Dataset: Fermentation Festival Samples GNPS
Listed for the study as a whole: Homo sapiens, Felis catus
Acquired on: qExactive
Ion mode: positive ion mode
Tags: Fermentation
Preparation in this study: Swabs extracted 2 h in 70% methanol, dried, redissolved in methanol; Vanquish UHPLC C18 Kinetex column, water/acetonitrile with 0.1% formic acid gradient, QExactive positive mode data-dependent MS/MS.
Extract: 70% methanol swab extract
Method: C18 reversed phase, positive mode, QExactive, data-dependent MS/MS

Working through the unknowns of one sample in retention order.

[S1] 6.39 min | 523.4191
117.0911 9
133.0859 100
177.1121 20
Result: Small ions: 133.0859 C6H13O3+, 117.0911 C6H13O2+. Often a marker: 133.0859 (polyethylene glycol unit); isomers are possible. No formula scored well. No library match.

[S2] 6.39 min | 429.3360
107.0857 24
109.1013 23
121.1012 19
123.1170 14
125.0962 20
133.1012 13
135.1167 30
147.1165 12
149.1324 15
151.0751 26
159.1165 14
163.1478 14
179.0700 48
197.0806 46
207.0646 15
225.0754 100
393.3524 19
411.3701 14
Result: Small ions: 163.1478 C12H19+, 159.1165 C12H15+, 149.1324 C11H17+, 135.1167 C10H15+, 125.0962 C8H13O+, 123.1170 C9H15+, 109.1013 C8H13+, 107.0857 C8H11+. No formula scored well. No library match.

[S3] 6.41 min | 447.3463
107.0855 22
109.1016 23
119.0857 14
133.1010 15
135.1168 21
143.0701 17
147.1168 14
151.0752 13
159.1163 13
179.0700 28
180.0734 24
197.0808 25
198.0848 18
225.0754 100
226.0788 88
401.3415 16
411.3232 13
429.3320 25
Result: Small ions: 159.1163 C12H15+, 147.1168 C11H15+, 143.0701 C7H11O3+, 135.1168 C10H15+, 133.1010 C10H13+, 119.0857 C9H11+, 109.1016 C8H13+, 107.0855 C8H11+. No formula scored well. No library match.

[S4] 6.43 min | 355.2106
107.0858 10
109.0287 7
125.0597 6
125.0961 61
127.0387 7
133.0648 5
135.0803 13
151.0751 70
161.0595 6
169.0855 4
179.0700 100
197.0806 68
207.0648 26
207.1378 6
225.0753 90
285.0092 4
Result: Small ions: 135.0803 C9H11O+, 127.0387 C6H7O3+, 125.0961 C8H13O+, 125.0597 C7H9O2+, 109.0287 C6H5O2+, 107.0858 C8H11+. No formula scored well. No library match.

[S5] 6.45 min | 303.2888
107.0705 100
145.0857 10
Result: Small ions: 107.0705 C4H11O3+. No formula scored well. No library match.

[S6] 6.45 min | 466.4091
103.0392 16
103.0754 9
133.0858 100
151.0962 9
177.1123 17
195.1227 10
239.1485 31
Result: Small ions: 133.0858 C6H13O3+, 103.0754 C5H11O2+, 103.0392 C4H7O3+. Often a marker: 133.0858 (polyethylene glycol unit); isomers are possible. No formula scored well. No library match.

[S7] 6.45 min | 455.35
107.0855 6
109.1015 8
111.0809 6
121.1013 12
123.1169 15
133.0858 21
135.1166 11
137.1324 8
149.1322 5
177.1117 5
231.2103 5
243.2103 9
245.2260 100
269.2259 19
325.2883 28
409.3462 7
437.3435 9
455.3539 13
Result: Small ions: 149.1322 C11H17+, 137.1324 C10H17+, 135.1166 C10H15+, 133.0858 C6H13O3+, 123.1169 C9H15+, 111.0809 C7H11O+, 109.1015 C8H13+, 107.0855 C8H11+. Often a marker: 133.0858 (polyethylene glycol unit); isomers are possible. No formula scored well. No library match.

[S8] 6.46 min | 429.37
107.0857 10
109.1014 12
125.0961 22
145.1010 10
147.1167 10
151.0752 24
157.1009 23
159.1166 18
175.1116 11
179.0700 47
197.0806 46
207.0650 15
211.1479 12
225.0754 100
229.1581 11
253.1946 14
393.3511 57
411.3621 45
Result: Small ions: 159.1166 C12H15+, 157.1009 C12H13+, 147.1167 C11H15+, 145.1010 C11H13+, 125.0961 C8H13O+, 109.1014 C8H13+, 107.0857 C8H11+. No formula scored well. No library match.
